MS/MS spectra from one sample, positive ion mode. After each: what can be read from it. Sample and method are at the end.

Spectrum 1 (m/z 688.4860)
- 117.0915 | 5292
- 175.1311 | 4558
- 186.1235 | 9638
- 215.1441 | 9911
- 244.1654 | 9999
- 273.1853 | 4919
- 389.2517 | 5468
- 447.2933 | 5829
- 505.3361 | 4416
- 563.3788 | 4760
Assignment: Fragments with one fitting formula: 117.0915 C6H13O2+. No confident formula. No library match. Eluted at 7.8 min.

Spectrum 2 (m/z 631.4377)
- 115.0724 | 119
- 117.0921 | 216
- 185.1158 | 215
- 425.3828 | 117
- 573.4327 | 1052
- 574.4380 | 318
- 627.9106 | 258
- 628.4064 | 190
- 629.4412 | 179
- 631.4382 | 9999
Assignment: Ion formula probably C32H64NaO10+. This scan alone may not settle the call. Eluted at 7.7 min.

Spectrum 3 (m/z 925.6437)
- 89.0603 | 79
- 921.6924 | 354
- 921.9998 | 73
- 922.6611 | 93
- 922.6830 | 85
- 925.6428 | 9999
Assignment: Ion formula probably C46H94NaO16+. Another ion of the same compound would help confirm this. Eluted at 7.6 min.

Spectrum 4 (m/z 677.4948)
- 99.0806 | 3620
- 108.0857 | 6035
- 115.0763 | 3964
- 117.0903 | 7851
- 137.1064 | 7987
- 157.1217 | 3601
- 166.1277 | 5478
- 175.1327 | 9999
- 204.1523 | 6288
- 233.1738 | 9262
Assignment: Fragments with one fitting formula: 137.1064 C8H13N2+, 99.0806 C6H11O+. No confident formula. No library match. Eluted at 7.8 min.

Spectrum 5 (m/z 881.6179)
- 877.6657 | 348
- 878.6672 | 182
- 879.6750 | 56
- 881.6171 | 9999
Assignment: Ion formula probably C44H90NaO15+. Another ion of the same compound would help confirm this. Eluted at 7.6 min.

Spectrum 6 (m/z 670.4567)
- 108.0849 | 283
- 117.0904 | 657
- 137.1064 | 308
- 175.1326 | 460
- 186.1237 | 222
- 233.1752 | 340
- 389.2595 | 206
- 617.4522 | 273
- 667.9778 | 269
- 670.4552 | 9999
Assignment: Fragments with one fitting formula: 137.1064 C8H13N2+. No confident formula. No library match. Eluted at 7.7 min.

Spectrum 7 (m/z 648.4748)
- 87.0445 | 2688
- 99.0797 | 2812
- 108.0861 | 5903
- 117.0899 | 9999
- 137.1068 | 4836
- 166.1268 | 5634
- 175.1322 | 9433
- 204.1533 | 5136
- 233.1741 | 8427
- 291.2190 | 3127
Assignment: Fragments with one fitting formula: 137.1068 C8H13N2+, 87.0445 C4H7O2+. No confident formula. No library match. Eluted at 7.6 min.

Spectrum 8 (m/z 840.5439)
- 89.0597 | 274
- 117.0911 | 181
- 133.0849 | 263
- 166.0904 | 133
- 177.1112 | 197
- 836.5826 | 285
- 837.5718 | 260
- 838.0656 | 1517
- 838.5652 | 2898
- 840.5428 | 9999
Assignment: Fragments with one fitting formula: 117.0911 C6H13O2+, 89.0597 C4H9O2+. No confident formula. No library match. Eluted at 7.8 min.

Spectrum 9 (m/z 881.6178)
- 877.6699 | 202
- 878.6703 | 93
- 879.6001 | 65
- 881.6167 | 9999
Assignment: Ion formula probably C44H90NaO15+. Another ion of the same compound would help confirm this. Eluted at 7.6 min.

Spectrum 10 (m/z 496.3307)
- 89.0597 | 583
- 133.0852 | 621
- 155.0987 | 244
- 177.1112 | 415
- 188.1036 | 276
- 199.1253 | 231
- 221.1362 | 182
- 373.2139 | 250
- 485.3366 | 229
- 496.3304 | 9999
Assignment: Fragments with one fitting formula: 89.0597 C4H9O2+. No confident formula. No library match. Eluted at 7.5 min.

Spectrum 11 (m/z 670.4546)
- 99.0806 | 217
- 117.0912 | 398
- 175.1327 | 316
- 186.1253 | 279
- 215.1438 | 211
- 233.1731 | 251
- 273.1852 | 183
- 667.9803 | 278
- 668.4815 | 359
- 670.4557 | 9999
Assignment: Fragments with one fitting formula: 117.0912 C6H13O2+, 99.0806 C6H11O+. No confident formula. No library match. Eluted at 7.7 min.

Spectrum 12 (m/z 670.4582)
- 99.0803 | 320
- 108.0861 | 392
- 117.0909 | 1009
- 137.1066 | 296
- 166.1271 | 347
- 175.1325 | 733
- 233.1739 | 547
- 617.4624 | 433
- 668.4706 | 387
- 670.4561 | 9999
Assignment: Fragments with one fitting formula: 137.1066 C8H13N2+, 117.0909 C6H13O2+, 99.0803 C6H11O+. No confident formula. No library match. Eluted at 7.6 min.

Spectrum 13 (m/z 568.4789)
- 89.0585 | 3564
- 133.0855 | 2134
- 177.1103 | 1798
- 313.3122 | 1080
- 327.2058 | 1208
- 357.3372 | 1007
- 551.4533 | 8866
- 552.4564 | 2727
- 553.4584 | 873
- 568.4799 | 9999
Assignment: Ion formula probably C30H66NO8+. Another ion of the same compound would help confirm this. Eluted at 7.7 min.

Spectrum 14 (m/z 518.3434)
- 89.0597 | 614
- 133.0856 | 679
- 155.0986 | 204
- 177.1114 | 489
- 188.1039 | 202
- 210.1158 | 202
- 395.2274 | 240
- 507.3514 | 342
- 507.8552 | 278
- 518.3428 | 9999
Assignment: Fragments with one fitting formula: 133.0856 C6H13O3+, 89.0597 C4H9O2+. No confident formula. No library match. Eluted at 7.5 min.

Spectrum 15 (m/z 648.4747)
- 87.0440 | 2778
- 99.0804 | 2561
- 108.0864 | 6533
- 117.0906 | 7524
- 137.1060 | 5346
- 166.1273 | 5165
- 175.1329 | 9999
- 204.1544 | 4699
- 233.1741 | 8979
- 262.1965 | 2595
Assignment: Fragments with one fitting formula: 117.0906 C6H13O2+, 99.0804 C6H11O+, 87.0440 C4H7O2+. No confident formula. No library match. Eluted at 7.6 min.

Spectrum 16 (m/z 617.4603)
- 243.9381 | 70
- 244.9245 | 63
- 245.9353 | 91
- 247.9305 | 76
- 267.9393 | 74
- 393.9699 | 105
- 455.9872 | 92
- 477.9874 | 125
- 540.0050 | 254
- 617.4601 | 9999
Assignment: Ion formula probably C32H66NaO9+. Another ion of the same compound would help confirm this. Eluted at 7.7 min.

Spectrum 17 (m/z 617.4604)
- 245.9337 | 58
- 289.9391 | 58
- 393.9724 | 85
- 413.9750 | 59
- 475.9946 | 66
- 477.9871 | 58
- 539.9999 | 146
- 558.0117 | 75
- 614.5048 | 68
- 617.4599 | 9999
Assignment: Ion formula probably C32H66NaO9+. Another ion of the same compound would help confirm this. Eluted at 7.7 min.

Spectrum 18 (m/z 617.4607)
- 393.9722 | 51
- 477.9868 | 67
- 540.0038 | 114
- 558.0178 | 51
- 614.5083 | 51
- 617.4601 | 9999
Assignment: Ion formula probably C32H66NaO9+. Another ion of the same compound would help confirm this. Eluted at 7.7 min.

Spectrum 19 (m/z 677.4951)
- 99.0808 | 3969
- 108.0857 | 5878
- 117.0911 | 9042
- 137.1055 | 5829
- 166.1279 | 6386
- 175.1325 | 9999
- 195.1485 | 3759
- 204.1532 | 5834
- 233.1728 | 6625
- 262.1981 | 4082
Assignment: Fragments with one fitting formula: 117.0911 C6H13O2+, 99.0808 C6H11O+. No confident formula. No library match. Eluted at 7.8 min.

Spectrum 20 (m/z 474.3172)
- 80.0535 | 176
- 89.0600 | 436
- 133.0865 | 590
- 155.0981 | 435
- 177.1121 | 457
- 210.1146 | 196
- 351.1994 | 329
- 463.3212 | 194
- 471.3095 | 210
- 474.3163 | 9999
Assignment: Fragments with one fitting formula: 89.0600 C4H9O2+. No confident formula. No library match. Eluted at 7.6 min.

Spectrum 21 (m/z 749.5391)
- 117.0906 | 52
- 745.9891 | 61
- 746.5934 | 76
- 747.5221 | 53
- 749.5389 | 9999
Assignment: Ion formula probably C38H78NaO12+. Another ion of the same compound would help confirm this. Eluted at 7.6 min.

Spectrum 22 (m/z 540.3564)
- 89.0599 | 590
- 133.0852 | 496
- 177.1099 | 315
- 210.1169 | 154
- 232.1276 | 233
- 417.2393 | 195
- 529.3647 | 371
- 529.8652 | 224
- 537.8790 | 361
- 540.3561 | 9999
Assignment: Fragments with one fitting formula: 89.0599 C4H9O2+. No confident formula. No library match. Eluted at 7.5 min.

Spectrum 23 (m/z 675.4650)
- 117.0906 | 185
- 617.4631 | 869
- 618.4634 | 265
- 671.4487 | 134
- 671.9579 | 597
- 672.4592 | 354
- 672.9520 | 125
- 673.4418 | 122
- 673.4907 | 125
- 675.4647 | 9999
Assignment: Fragments with one fitting formula: 117.0906 C6H13O2+. No confident formula. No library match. Eluted at 7.6 min.

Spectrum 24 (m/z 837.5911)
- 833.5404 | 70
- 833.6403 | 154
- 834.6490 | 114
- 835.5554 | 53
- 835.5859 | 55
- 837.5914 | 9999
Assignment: Ion formula probably C42H86NaO14+. Another ion of the same compound would help confirm this. Eluted at 7.6 min.

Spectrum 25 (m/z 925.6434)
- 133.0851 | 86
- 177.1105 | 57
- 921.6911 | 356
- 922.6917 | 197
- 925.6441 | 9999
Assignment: Ion formula probably C46H94NaO16+. Another ion of the same compound would help confirm this. Eluted at 7.5 min.

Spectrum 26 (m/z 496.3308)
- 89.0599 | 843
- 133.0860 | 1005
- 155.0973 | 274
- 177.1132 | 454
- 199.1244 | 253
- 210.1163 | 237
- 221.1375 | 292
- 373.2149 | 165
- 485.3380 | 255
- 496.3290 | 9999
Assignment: Fragments with one fitting formula: 133.0860 C6H13O3+, 89.0599 C4H9O2+. No confident formula. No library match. Eluted at 7.5 min.

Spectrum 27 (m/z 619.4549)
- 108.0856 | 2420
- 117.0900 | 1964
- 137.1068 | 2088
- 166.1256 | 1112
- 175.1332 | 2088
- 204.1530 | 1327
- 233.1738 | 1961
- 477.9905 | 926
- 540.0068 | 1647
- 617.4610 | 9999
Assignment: Fragments with one fitting formula: 137.1068 C8H13N2+. No confident formula. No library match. Eluted at 7.5 min.

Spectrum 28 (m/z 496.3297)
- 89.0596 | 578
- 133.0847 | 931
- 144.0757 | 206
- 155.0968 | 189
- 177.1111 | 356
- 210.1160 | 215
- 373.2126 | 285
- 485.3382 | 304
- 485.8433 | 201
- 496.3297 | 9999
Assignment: Fragments with one fitting formula: 89.0596 C4H9O2+. No confident formula. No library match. Eluted at 7.5 min.

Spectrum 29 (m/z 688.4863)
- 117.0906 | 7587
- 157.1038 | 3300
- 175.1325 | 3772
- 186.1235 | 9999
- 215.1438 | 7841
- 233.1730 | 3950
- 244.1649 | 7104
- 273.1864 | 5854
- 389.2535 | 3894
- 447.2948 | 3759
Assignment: Fragments with one fitting formula: 117.0906 C6H13O2+. No confident formula. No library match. Eluted at 7.8 min.

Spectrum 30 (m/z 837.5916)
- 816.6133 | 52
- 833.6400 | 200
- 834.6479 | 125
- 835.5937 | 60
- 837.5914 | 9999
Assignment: Ion formula probably C42H86NaO14+. Another ion of the same compound would help confirm this. Eluted at 7.6 min.

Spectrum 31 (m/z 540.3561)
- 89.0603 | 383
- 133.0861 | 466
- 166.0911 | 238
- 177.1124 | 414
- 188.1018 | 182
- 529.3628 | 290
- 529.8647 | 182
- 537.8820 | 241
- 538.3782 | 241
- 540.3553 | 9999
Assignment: Fragments with one fitting formula: 133.0861 C6H13O3+. No confident formula. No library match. Eluted at 7.5 min.

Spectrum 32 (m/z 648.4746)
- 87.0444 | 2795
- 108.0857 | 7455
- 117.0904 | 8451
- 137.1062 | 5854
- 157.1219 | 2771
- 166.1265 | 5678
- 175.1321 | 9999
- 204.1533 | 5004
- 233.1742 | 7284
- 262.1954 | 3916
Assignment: Fragments with one fitting formula: 157.1219 C9H17O2+, 87.0444 C4H7O2+. No confident formula. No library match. Eluted at 7.6 min.

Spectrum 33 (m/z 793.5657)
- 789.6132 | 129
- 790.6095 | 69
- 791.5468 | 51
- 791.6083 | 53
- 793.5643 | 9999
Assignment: Ion formula probably C40H82NaO13+. Another ion of the same compound would help confirm this. Eluted at 7.6 min.

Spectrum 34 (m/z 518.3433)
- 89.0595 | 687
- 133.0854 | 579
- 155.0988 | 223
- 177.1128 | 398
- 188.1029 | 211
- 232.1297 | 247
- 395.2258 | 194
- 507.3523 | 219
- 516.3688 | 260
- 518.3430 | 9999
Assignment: Fragments with one fitting formula: 133.0854 C6H13O3+, 89.0595 C4H9O2+. No confident formula. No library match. Eluted at 7.5 min.
